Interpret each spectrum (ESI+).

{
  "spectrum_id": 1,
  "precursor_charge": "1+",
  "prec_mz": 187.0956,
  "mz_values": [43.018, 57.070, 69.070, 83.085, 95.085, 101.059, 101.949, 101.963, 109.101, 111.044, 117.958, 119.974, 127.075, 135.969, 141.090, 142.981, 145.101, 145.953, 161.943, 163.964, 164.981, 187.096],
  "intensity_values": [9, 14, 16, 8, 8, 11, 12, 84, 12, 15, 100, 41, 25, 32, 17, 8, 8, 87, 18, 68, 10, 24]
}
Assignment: Precursor loses CH2O2 to 141.090, C2H4O2 to 127.075. Ion formula C9H15O4+; adduct and structure open. Another ion of the same compound would help confirm this. Much of the strong signal is not assigned to this ion. tR 7.5 min.

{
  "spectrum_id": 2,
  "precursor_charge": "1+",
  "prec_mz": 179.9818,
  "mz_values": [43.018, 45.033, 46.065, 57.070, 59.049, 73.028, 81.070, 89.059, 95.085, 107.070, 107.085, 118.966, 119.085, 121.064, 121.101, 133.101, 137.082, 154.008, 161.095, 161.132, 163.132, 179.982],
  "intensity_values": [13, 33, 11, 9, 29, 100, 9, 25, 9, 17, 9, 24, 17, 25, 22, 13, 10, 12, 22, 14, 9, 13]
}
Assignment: Unknown. tR 7.5 min.

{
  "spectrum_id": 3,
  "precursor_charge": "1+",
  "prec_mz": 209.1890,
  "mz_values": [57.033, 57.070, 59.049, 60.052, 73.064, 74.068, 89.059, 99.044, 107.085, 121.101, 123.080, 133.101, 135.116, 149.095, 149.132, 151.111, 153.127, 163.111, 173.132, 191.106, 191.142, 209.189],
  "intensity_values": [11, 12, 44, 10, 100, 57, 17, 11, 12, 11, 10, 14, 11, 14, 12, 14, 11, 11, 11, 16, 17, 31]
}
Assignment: Precursor loses C4H8 to 153.127. Main product ions: 151.111 C10H15O+, 73.064 C4H9O+, 59.049 C3H7O+. Ion C14H25O+, likely [M+H]+ of C14H24O; structure open. tR 7.5 min.

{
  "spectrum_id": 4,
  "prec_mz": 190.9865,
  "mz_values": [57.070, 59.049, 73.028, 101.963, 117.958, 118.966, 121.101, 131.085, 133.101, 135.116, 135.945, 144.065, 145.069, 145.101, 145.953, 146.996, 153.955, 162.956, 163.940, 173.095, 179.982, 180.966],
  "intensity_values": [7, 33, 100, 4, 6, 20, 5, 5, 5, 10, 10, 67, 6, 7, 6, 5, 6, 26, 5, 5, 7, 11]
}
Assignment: Precursor loses C2H4 to 162.956. tR 7.4 min.

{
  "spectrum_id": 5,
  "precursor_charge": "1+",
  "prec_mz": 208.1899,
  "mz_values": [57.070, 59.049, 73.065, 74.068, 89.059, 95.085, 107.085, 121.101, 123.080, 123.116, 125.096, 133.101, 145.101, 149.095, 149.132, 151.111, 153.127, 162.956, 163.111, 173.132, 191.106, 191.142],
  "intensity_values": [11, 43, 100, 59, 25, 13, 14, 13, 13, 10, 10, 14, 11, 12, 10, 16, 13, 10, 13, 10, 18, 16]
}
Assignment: Fragments: 107.085 C8H11+, 89.059 C4H9O2+, 73.065 C4H9O+, 59.049 C3H7O+. Ion formula probably C10H26NO3+. Much of the strong signal is not assigned to this ion. tR 7.5 min.

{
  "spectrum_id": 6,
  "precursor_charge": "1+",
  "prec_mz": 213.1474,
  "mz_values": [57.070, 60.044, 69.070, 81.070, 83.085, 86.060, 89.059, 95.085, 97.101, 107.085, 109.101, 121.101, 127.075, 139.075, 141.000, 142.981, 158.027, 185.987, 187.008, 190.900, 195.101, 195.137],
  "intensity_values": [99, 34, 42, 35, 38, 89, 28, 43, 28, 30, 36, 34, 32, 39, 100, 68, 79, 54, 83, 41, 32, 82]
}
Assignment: Precursor loses H2O to 195.137. Assigned ions: 195.137 C12H19O2+, 95.085 C7H11+, 69.070 C5H9+, 57.070 C4H9+. Ion C12H21O3+, likely [M+H]+ of C12H20O3; structure open. tR 7.5 min.

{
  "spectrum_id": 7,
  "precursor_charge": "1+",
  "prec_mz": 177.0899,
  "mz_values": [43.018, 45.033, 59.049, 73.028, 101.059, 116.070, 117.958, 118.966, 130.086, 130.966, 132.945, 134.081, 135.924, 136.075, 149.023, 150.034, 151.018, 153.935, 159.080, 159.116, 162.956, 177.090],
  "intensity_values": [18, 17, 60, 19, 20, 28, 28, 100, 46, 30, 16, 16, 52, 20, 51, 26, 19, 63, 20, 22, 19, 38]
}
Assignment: Precursor loses H2O to 159.080. Fragments: 159.080 C11H11O+, 101.059 C5H9O2+, 59.049 C3H7O+. Ion C11H13O2+, likely [M+H]+ of C11H12O2; structure open. Much of the strong signal is not assigned to this ion. tR 7.4 min.

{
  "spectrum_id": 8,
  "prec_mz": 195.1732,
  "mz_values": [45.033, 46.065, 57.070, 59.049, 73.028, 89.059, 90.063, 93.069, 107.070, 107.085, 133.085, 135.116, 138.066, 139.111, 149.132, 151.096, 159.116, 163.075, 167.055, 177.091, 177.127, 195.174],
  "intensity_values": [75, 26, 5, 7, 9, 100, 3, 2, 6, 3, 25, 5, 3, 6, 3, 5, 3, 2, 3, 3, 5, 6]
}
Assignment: Fragment formulas: 59.049 C3H7O+, 45.033 C2H5O+. Ion C13H23O+, likely [M+H]+ of C13H22O; structure open. Much of the strong signal is not assigned to this ion. tR 7.4 min.

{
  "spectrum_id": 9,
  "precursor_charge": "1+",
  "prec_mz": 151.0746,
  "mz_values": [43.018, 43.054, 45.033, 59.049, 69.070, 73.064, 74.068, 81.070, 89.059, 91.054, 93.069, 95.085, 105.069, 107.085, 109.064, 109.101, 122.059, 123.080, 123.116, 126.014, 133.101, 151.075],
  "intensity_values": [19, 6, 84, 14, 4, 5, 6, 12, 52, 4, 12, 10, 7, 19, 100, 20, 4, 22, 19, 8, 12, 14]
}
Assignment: Precursor loses CO to 123.080, C2H2O to 109.064, CO2 to 107.085. Ion C9H11O2+, likely [M+H]+ of C9H10O2; structure open. tR 7.5 min.
Chance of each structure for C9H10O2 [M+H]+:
  0.04 p-Tolyl acetate, CC(=O)Oc1ccc(C)cc1
  0.04 Acetoanisole, COc1ccc(C(C)=O)cc1
  0.04 o-Tolyl acetate, CC(=O)Oc1ccccc1C
  0.88 something else

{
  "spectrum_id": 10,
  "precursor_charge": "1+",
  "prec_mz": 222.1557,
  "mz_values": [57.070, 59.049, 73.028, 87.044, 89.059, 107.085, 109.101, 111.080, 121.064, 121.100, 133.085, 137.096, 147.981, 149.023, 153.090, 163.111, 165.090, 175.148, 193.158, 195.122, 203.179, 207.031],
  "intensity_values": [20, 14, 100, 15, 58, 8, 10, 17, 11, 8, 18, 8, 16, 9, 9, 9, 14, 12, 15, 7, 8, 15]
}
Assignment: By mass alone: 111.080 C7H11O+, 59.049 C3H7O+, 57.070 C4H9+. tR 7.5 min.

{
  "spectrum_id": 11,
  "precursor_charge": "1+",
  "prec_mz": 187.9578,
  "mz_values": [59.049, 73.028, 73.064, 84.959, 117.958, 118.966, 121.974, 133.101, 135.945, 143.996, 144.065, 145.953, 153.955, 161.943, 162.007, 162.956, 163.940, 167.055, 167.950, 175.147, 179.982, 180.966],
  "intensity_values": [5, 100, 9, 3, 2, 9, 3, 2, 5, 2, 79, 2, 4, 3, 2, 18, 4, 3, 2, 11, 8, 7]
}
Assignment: Not annotated. tR 7.5 min.

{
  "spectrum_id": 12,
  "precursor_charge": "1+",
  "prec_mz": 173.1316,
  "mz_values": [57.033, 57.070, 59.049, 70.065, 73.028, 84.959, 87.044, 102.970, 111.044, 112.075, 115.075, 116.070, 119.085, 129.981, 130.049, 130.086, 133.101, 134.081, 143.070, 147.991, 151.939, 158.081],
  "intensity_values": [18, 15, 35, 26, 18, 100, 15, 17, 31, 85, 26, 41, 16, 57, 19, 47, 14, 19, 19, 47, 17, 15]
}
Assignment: By mass alone: 133.101 C10H13+, 119.085 C9H11+, 57.070 C4H9+. tR 7.5 min.

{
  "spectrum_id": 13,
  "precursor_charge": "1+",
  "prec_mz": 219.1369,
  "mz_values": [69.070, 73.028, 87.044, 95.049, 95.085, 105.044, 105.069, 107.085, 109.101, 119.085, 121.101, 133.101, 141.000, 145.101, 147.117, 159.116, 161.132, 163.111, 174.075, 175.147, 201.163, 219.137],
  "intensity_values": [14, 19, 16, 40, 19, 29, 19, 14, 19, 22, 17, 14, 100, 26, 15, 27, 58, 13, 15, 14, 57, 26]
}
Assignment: Precursor loses CO2 to 175.147, C2H4O2 to 159.116. Assigned ions: 161.132 C12H17+, 159.116 C12H15+, 145.101 C11H13+, 95.049 C6H7O+. Ion C14H19O2+, likely [M+H]+ of C14H18O2; structure open. tR 7.5 min.

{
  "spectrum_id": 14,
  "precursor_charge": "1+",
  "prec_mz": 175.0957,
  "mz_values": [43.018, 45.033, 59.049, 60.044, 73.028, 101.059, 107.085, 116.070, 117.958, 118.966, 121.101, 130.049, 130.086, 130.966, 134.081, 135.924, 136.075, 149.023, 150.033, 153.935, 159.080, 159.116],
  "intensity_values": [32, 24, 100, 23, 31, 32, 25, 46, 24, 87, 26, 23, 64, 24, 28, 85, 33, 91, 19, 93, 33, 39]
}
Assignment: Main product ions: 101.059 C5H9O2+, 73.028 C3H5O2+, 59.049 C3H7O+, 43.018 C2H3O+. Ion C8H15O4+, likely [M+H]+ of C8H14O4; structure open. Much of the strong signal is not assigned to this ion. tR 7.5 min.

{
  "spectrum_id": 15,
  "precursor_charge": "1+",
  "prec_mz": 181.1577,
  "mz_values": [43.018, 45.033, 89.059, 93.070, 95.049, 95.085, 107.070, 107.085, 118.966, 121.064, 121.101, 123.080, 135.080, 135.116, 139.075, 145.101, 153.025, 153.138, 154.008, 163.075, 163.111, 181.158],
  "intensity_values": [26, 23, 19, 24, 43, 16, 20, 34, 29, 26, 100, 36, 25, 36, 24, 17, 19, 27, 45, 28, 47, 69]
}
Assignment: Precursor loses C2H6O to 135.116. Ion formula probably C12H21O+. Another ion of the same compound would help confirm this. tR 7.4 min.

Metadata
Organism: Archangium primigenium
Acquired on: Orbitrap Fusion
This injection: method: Orbitrap Fusion
Study: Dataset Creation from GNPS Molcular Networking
